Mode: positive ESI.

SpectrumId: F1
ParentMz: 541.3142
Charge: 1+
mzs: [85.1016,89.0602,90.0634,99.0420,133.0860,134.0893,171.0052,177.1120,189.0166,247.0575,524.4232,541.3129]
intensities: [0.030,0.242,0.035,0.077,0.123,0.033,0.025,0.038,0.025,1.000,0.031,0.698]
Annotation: Tentative composition C30H46NaO7+. (p = 0.67). Elutes at 7.3 min.
Peak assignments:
541.3129 C30H46NaO7+ precursor
247.0575 C11H12NaO5+
99.0420 C3H8NaO2+

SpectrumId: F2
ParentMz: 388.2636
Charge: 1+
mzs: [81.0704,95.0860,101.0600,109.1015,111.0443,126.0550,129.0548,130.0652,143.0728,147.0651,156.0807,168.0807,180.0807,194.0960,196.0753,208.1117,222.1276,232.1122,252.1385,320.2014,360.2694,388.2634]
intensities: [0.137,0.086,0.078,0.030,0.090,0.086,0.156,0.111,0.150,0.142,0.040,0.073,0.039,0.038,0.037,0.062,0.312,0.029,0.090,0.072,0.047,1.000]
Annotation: Precursor loses CO to 360.2694, C5H8 to 320.2014. Fragments with one fitting formula: 156.0807 C11H10N+, 130.0652 C9H8N+, 111.0443 C6H7O2+, 109.1015 C8H13+, 101.0600 C5H9O2+, 95.0860 C7H11+, 81.0704 C6H9+. Often a marker: 130.0652 (indole methylene); isomers are possible. Formula candidates: C19H38N3O3S+ (score 0.17, explains 94%). Elutes at 7.3 min.

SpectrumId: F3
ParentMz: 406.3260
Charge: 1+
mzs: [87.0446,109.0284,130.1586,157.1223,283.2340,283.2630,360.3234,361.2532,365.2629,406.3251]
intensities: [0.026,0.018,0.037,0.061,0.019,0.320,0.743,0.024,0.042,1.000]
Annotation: Formula candidates: C20H44N3O5+ (score 0.53, explains 78%). The first would be C20H43N3O5 as [M+H]+. Under C20H44N3O5+: peaks explained: 360.3234 C19H42N3O3+, 283.2630 C18H35O2+, 157.1223 C9H17O2+, 130.1586 C8H20N+. Elutes at 7.4 min.

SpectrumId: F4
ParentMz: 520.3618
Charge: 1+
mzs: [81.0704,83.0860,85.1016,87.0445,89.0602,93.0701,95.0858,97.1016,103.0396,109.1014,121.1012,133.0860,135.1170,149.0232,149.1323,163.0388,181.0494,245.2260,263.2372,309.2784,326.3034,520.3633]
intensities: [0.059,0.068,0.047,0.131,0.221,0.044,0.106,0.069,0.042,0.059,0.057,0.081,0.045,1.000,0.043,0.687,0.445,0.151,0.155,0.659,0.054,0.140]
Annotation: Fragments with one fitting formula: 121.1012 C9H13+, 109.1014 C8H13+, 97.1016 C7H13+, 95.0858 C7H11+, 89.0602 C4H9O2+, 87.0445 C4H7O2+, 83.0860 C6H11+, 81.0704 C6H9+. Often a marker: 89.0602 (polyethylene glycol unit); isomers are possible. Formula candidates: C30H50NO6+ (score 0.49, explains 97%). Elutes at 7.5 min.

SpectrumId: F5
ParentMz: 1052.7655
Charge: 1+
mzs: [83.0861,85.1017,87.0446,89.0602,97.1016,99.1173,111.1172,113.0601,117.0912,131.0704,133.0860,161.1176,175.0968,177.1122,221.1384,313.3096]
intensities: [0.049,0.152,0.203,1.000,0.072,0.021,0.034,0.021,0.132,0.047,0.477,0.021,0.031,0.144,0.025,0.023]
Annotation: Tentatively CCCCCCCCCCCCCCCCOCCOCCOCCOCCOCCOCCOCCOCCOCCOCCOCCOCCOCCOCCOCCOCCOCCOCCO or a related isomer (C52H106O19, [M+NH4]+). (p = 0.68). Elutes at 7.5 min.
Candidates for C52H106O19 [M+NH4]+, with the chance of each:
68% CCCCCCCCCCCCCCCCOCCOCCOCCOCCOCCOCCOCCOCCOCCOCCOCCOCCOCCOCCOCCOCCOCCOCCO
32% other
Peak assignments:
177.1122 C8H17O4+
133.0860 C6H13O3+
131.0704 C6H11O3+
117.0912 C6H13O2+
97.1016 C7H13+
89.0602 C4H9O2+
87.0446 C4H7O2+
85.1017 C6H13+
83.0861 C6H11+

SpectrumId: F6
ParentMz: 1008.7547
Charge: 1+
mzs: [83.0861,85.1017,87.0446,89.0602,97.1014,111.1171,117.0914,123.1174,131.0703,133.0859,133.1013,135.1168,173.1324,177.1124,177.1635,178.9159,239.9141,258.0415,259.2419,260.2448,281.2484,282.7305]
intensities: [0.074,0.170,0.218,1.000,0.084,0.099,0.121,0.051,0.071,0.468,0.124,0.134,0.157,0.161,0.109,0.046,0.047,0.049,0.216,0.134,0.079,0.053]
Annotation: Fragments with one fitting formula: 173.1324 C13H17+, 135.1168 C10H15+, 133.1013 C10H13+, 123.1174 C9H15+, 117.0914 C6H13O2+, 111.1171 C8H15+, 97.1014 C7H13+, 89.0602 C4H9O2+, 87.0446 C4H7O2+, 85.1017 C6H13+, 83.0861 C6H11+. Often a marker: 89.0602 (polyethylene glycol unit); isomers are possible. Elutes at 7.6 min.

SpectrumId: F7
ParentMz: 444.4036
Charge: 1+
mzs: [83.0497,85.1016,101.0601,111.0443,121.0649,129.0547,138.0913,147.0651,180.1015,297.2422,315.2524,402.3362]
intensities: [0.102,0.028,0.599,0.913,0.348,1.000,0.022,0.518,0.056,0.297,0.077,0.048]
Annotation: Tentatively Dioctyl sebacate, CCCCCCCCOC(=O)CCCCCCCCC(=O)OCCCCCCCC or a related isomer (C26H50O4, [M+NH4]+). (p = 0.51). Elutes at 7.8 min.
Peak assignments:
315.2524 C18H35O4+
147.0651 C6H11O4+
129.0547 C6H9O3+
121.0649 C8H9O+
111.0443 C6H7O2+
101.0601 C5H9O2+
83.0497 C5H7O+

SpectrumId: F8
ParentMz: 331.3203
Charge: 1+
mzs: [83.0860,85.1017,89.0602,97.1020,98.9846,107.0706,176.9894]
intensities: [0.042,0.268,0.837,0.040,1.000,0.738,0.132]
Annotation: C20H43O3+; most likely C20H42O3 as [M+H]+. No structure assigned. (p = 0.97). Elutes at 7.8 min.
Candidates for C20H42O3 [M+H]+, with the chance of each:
46% 2-(2-hexadecoxyethoxy)ethanol, CCCCCCCCCCCCCCCCOCCOCCO
6% 1-O-hexadecyl-2-O-methyl-glycerol, CCCCCCCCCCCCCCCCOCC(CO)OC
48% other
Peak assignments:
107.0706 C4H11O3+
85.1017 C6H13+
83.0860 C6H11+

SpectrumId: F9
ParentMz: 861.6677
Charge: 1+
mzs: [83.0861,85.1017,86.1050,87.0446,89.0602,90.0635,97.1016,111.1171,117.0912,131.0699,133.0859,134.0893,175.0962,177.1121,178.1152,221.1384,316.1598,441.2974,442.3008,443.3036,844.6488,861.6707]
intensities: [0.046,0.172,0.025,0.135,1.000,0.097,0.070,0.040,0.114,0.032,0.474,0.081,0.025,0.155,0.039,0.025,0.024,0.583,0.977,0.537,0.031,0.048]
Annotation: Tentative composition C44H94NO14+. The selected precursor is its M+1 isotope peak. (p = 0.76). Elutes at 8.2 min.

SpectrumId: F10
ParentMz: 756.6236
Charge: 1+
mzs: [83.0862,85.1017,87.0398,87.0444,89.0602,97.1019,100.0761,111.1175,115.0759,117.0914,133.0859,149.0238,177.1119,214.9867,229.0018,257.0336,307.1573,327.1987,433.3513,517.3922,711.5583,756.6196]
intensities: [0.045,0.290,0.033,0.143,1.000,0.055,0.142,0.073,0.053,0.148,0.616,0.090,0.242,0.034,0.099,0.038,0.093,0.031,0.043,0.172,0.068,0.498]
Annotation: C40H86NO11+; most likely C40H82O11 as [M+NH4]+. No structure assigned. (p = 0.71). Elutes at 8.3 min.
Candidates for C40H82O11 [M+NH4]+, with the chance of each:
30% CCCCCCCCCCOCCOCCOCCOCCOCCOCCOCCOCCOCCOCCOCCCCCCCCCC
7% CCCCCCCCCCCCCCCCCCCCOCCOCCOCCOCCOCCOCCOCCOCCOCCOCCO (in silico)
3% CCCCCCCCCCCCOCCOCCOCCOCCOCCOCCOCCOCCOCCOCCOCCCCCCCC
60% other
Peak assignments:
756.6196 C40H86NO11+ precursor
711.5583 C38H79O11+ loss of C2H7N
149.0238 C8H5O3+
117.0914 C6H13O2+
115.0759 C6H11O2+
111.1175 C8H15+
97.1019 C7H13+
87.0444 C4H7O2+
85.1017 C6H13+
83.0862 C6H11+

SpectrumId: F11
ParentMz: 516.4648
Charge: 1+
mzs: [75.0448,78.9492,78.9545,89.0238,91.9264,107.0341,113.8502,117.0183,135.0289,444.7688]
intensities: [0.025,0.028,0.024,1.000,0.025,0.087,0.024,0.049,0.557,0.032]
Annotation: Tentative composition C30H62NO5+. A better scan would help confirm this. (p = 0.77). Elutes at 8.4 min.
Candidates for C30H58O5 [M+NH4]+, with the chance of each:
10% tridecyl 2-(2-oxo-2-tridecoxyethoxy)acetate, CCCCCCCCCCCCCOC(=O)COCC(=O)OCCCCCCCCCCCCC
4% ditridecyl 2-hydroxybutanedioate, CCCCCCCCCCCCCOC(=O)CC(O)C(=O)OCCCCCCCCCCCCC
86% other
Peak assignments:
135.0289 C4H7O5+
117.0183 C4H5O4+
107.0341 C3H7O4+
89.0238 C3H5O3+

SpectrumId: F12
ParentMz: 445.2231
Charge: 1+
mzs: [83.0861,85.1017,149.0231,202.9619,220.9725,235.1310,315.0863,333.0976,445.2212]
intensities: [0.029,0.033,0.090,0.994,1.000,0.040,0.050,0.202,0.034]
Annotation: [M+Na]+ of C20H38O7S, probably Docusate, CCCCC(CC)COC(=O)CC(C(=O)OCC(CC)CCCC)S(=O)(=O)O. (p = 0.89). Elutes at 8.7 min.
Candidates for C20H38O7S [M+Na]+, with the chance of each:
89% Docusate, CCCCC(CC)COC(=O)CC(C(=O)OCC(CC)CCCC)S(=O)(=O)O
11% other
Peak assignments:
445.2212 C20H38NaO7S+ precursor
333.0976 C12H22NaO7S+
315.0863 C12H20NaO6S+
235.1310 C12H20NaO3+
220.9725 C4H6NaO7S+
202.9619 C4H4NaO6S+
149.0231 C8H5O3+

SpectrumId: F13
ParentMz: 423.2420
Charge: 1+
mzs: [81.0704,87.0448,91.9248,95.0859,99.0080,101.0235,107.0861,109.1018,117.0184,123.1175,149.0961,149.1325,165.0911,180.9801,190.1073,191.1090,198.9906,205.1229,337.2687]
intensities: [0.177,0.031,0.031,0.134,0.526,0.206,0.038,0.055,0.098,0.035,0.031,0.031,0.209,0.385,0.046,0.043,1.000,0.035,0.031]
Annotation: Tentatively Docusate, CCCCC(CC)COC(=O)CC(C(=O)OCC(CC)CCCC)S(=O)(=O)O or a related isomer (C20H38O7S, [M+H]+). (p = 0.53). Elutes at 8.7 min.
Candidates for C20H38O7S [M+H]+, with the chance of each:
27% Docusate, CCCCC(CC)COC(=O)CC(C(=O)OCC(CC)CCCC)S(=O)(=O)O
4% 1,4-di(octan-3-yloxy)-1,4-dioxobutane-2-sulfonic acid, CCCCCC(CC)OC(=O)CC(C(=O)OC(CC)CCCCC)S(=O)(=O)O
4% CC(C)CCCC(C)OC(=O)CC(C(=O)OC(C)CCCC(C)C)S(=O)(=O)O
4% 1,4-dioctoxy-1,4-dioxobutane-2-sulfonic acid, CCCCCCCCOC(=O)CC(C(=O)OCCCCCCCC)S(=O)(=O)O
3% 1,4-dioxo-1,4-bis(2-propylpentoxy)butane-2-sulfonic acid, CCCC(CCC)COC(=O)CC(C(=O)OCC(CCC)CCC)S(=O)(=O)O
58% other
Peak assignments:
198.9906 C4H7O7S+
180.9801 C4H5O6S+
165.0911 C10H13O2+
117.0184 C4H5O4+
109.1018 C8H13+
101.0235 C4H5O3+
99.0080 C4H3O3+
95.0859 C7H11+
81.0704 C6H9+

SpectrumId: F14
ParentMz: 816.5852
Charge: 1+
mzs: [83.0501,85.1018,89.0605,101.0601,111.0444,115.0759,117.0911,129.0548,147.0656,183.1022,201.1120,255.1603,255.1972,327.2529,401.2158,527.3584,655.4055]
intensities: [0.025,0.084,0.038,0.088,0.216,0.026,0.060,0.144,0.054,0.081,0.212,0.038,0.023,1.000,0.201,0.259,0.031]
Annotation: C44H82NO12+; most likely C44H78O12 as [M+NH4]+. No structure assigned. (p = 0.83). Elutes at 8.8 min.
Peak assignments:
527.3584 C29H51O8+
401.2158 C20H33O8+
327.2529 C19H35O4+
201.1120 C10H17O4+
183.1022 C10H15O3+
147.0656 C6H11O4+
129.0548 C6H9O3+
117.0911 C6H13O2+
111.0444 C6H7O2+
101.0601 C5H9O2+
85.1018 C6H13+

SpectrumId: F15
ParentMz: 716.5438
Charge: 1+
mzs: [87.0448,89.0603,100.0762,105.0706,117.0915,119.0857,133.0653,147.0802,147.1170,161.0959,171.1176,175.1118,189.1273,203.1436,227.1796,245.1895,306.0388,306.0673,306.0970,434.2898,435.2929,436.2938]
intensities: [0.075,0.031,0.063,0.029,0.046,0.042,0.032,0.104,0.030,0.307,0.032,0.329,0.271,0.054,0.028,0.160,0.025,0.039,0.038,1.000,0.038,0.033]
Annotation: Fragments with one fitting formula: 100.0762 C5H10NO+, 87.0448 C4H7O2+. Formula candidates: C43H74NO7+ (score 0.44, explains 94%). Elutes at 8.8 min.

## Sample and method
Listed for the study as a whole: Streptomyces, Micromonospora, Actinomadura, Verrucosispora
MS platform: Q Exactive
Preparation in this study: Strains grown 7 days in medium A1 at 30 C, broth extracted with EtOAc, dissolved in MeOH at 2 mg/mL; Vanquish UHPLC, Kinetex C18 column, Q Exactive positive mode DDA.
Run details: method: Q Exactive, C18, positive mode; time: 7 days; medium: medium A1; strain: PTE-012; material: bacterial culture crude extract; extract: ethyl acetate
Data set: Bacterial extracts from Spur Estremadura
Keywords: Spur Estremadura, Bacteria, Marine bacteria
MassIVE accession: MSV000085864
